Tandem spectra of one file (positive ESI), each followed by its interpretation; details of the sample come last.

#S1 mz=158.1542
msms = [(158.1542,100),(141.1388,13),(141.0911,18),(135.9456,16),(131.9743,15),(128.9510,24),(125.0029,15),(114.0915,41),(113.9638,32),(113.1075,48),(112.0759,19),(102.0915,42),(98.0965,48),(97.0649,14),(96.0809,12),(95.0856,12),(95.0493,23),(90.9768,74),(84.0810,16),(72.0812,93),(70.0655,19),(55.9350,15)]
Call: Ion C9H20NO+, likely [M+H]+ of C9H19NO; structure open. Elutes at 266 s.

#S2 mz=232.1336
msms = [(232.1336,100,"C14H18NO2+ (precursor)"),(217.1070,8),(215.0818,16),(210.9509,3),(203.0943,8,"C12H13NO2+•"),(199.1837,3),(192.0872,2),(188.1449,3),(188.0922,13),(188.0705,4,"C11H10NO2+ loss of C3H8"),(187.0865,6),(173.0813,4),(173.0715,3),(111.1120,2),(111.0441,3,"C6H7O2+"),(108.0447,4,"C6H6NO+"),(99.0443,6,"C5H7O2+"),(95.0855,4,"C7H11+"),(90.0302,3),(81.0702,3,"C6H9+"),(81.0338,8,"C5H5O+"),(73.0287,27,"C3H5O2+")]
Call: [M+H]+ of C14H17NO2, probably 7-Diethylamino-4-methylcoumarin, CCN(CC)c1ccc2c(C)cc(=O)oc2c1. Class: Coumarins and derivatives. Estimated probability 0.78. Elutes at 269 s.
Chance of each structure for C14H17NO2 [M+H]+: 0.78 7-Diethylamino-4-methylcoumarin, CCN(CC)c1ccc2c(C)cc(=O)oc2c1; 0.22 none of these

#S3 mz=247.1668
msms = [(229.1803,7),(155.1432,6),(148.0870,5,"C8H10N3+ loss of C4H9N3"),(135.0807,5),(125.0905,5),(124.0871,100,"C6H10N3+"),(119.0857,6),(95.0856,7,"C7H11+"),(85.1015,5,"C6H13+"),(81.0701,6,"C6H9+"),(71.0859,7,"C5H11+"),(64.9779,7),(57.0704,5,"C4H9+"),(57.0341,5)]
Call: Best ion formula, uncertain: C12H19N6+. A better scan would help confirm this. Estimated probability 0.90. Elutes at 269 s.

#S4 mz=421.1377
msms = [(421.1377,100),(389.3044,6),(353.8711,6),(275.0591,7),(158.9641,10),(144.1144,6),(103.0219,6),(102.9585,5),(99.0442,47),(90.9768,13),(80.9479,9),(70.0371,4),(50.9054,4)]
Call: Formula candidates: C16H26N2O9P+ (40% of fragment height). Low-mass fragments fit 99.0442 C5H7O2+. Elutes at 269 s.

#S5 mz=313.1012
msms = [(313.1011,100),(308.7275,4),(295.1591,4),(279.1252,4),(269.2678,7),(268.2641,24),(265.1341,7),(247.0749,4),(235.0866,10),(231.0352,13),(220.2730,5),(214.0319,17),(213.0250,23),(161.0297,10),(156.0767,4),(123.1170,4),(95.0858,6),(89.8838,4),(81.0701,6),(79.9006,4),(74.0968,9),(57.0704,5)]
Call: Low-mass fragments fit 156.0767 C6H10N3O2+, 95.0858 C7H11+, 81.0701 C6H9+, 74.0968 C4H12N+, 57.0704 C4H9+. Elutes at 270 s.

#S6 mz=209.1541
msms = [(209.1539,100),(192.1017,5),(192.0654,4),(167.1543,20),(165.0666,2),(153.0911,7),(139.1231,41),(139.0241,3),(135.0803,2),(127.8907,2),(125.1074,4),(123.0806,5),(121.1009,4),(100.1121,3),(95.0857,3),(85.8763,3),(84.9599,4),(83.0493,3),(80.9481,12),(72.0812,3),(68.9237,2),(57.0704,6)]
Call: Best ion formula, uncertain: C13H21O2+. A better scan would help confirm this. Elutes at 272 s.

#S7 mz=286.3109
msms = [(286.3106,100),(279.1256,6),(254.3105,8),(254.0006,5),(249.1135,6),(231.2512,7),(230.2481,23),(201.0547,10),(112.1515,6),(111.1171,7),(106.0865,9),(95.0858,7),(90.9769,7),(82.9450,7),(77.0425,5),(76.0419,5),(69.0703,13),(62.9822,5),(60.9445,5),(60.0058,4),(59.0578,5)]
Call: Best ion formula, uncertain: C18H40NO+. Elutes at 272 s.

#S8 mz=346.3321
msms = [(346.3322,100,"C20H44NO3+ (precursor)"),(309.0312,3),(284.2957,27,"C18H38NO+ loss of C2H6O2"),(260.1618,3),(249.1100,3),(246.0895,4),(225.0832,3),(220.9598,3),(151.8323,3),(106.0650,3),(104.0767,2),(102.0915,4,"C5H12NO+"),(97.0654,2,"C6H9O+"),(90.9769,4),(88.0758,5,"C4H10NO+"),(82.0614,3),(80.9481,13),(74.0968,3,"C4H12N+"),(60.9336,2),(57.0705,2,"C4H9+")]
Call: Tentatively 2-[2-(2-hydroxyethoxy)ethyl-tetradecylamino]ethanol, CCCCCCCCCCCCCCN(CCO)CCOCCO or a related isomer (C20H43NO3, [M+H]+). Estimated probability 0.56. Elutes at 273 s.
Chance of each structure for C20H43NO3 [M+H]+: 0.56 2-[2-(2-hydroxyethoxy)ethyl-tetradecylamino]ethanol, CCCCCCCCCCCCCCN(CCO)CCOCCO; 0.44 none of these

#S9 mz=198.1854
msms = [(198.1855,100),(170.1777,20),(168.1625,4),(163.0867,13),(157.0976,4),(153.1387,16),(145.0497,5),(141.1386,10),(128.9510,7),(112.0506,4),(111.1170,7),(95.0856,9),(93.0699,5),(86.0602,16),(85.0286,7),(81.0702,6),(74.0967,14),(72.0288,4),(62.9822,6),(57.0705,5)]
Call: Ion C12H24NO+, likely [M+H]+ of C12H23NO; structure open. Elutes at 275 s.

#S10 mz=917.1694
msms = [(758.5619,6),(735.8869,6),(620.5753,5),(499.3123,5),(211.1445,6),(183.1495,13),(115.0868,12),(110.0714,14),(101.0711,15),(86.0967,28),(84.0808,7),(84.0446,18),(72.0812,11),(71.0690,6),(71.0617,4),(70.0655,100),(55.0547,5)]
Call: Low-mass fragments fit 115.0868 C5H11N2O+, 110.0714 C5H8N3+, 101.0711 C4H9N2O+, 86.0967 C5H12N+, 84.0808 C5H10N+, 84.0446 C4H6NO+, 72.0812 C4H10N+, 70.0655 C4H8N+. Commonly read as 86.0967 (leucine or isoleucine immonium), 84.0446 (glutamate or glutamine fragment), 70.0655 (proline immonium), though other structures fit. Elutes at 277 s.

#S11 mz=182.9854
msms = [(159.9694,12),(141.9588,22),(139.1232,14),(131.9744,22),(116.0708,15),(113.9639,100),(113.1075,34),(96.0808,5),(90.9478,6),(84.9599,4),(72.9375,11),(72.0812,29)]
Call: Reads as inorganic or metal-containing ion. Estimated probability 0.80. Elutes at 279 s.

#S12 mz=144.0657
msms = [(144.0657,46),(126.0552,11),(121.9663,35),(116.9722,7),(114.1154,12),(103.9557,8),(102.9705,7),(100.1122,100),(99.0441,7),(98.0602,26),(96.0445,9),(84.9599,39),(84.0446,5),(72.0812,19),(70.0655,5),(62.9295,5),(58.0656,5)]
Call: The ion is C6H10NO3+. Another ion of the same compound would help confirm this. Some main peaks are unassigned, so the spectrum may be mixed. Elutes at 280 s.

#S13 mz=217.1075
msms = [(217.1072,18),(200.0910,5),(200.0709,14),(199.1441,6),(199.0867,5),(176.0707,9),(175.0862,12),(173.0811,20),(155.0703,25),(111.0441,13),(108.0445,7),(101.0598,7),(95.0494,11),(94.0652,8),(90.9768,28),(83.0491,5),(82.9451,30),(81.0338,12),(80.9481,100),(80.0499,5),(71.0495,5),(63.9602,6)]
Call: Best ion formula, uncertain: C10H17O5+. The call may need more than this one scan. Some main peaks are unassigned, so the spectrum may be mixed. Elutes at 281 s.

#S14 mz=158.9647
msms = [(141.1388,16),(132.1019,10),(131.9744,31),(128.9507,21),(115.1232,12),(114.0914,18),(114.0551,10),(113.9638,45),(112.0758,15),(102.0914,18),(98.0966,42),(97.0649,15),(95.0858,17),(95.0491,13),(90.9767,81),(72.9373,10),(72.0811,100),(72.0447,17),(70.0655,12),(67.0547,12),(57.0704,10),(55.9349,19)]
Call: Reads as inorganic or metal-containing ion. A better scan would help confirm this. Estimated probability 0.78. Elutes at 282 s.

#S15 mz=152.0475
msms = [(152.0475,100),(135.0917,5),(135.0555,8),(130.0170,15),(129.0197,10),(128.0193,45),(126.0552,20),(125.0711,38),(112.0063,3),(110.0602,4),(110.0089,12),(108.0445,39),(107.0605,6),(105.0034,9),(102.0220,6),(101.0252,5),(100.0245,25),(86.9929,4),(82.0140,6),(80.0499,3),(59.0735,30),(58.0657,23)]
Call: Best ion formula, uncertain: C6H11KNO+. Another ion of the same compound would help confirm this. Some main peaks are unassigned, so the spectrum may be mixed. Elutes at 285 s.

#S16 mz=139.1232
msms = [(139.1231,100,"C8H15N2+ (precursor)"),(122.0601,12),(121.0762,6),(121.0397,3),(116.9721,9),(113.9639,5),(112.0993,4),(112.0761,3),(112.0394,3),(111.9686,8),(111.0919,9,"C6H11N2+ loss of C2H4"),(98.0966,10,"C6H12N+ loss of C2H3N"),(98.0601,3),(97.0763,9,"C5H9N2+ loss of C3H6"),(97.0648,4),(94.0653,8,"C6H8N+ loss of C2H7N"),(82.0653,3,"C5H8N+ loss of C3H7N"),(81.0337,5),(74.0968,23,"C4H12N+ loss of C4H3N"),(73.0400,3),(72.9374,3),(70.0655,6,"C4H8N+ loss of C4H7N")]
Call: Best ion formula, uncertain: C8H15N2+. Estimated probability 0.88. Elutes at 285 s.

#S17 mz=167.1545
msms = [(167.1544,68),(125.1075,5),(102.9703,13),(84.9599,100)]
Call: Best ion formula, uncertain: C10H19N2+. The call may need more than this one scan. Some main peaks are unassigned, so the spectrum may be mixed. Elutes at 285 s.

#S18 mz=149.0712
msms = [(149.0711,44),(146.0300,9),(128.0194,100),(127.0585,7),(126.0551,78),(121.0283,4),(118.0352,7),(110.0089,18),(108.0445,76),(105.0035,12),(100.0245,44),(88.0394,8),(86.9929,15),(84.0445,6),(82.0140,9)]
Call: Best ion formula, uncertain: C8H9N2O+. Some main peaks are unassigned, so the spectrum may be mixed. Elutes at 286 s.

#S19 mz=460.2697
msms = [(135.0806,26,"C9H11O+"),(133.0650,17,"C9H9O+"),(120.0890,9),(119.0857,100,"C9H11+"),(69.0339,4,"C4H5O+")]
Call: Ion C26H38NO6+, likely [M+NH4]+ of C26H34O6; structure open. A better scan would help confirm this. Estimated probability 0.76. Elutes at 289 s.

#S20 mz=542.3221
msms = [(483.2484,5,"C23H41NaO7P+ loss of C3H9N"),(337.2740,4,"C21H37O3+"),(184.0735,100),(146.9819,22,"C2H5NaO4P+"),(125.0002,5),(86.0966,16,"C5H12N+")]
Call: Best ion formula, uncertain: C26H50NNaO7P+. Class: Glycerophospholipids. Estimated probability 0.87. Elutes at 290 s.

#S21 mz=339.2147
msms = [(339.2146,100,"C17H32NaO5+ (precursor)"),(321.2637,6),(308.7785,5),(303.8497,5),(237.7622,4),(196.1261,5),(195.1233,12,"C8H19O5+"),(166.1437,5),(133.0860,11),(118.1129,5),(101.9655,5),(90.9767,8),(89.0598,52),(85.1012,7,"C6H13+"),(71.0860,15,"C5H11+"),(57.0704,9,"C4H9+"),(55.9499,3),(55.9480,4)]
Call: Best ion formula, uncertain: C17H32NaO5+. Elutes at 291 s.

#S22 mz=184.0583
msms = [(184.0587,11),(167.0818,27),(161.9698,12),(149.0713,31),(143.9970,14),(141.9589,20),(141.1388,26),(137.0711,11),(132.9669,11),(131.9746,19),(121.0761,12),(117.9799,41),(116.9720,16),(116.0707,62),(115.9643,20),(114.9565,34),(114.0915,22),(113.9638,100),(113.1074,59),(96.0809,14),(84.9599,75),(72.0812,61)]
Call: Best ion formula, uncertain: C6H11NNaO4+. Some main peaks are unassigned, so the spectrum may be mixed. Elutes at 294 s.

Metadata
Sample origin: Homo sapiens
Instrument: Q Exactive
This injection: material: human milk
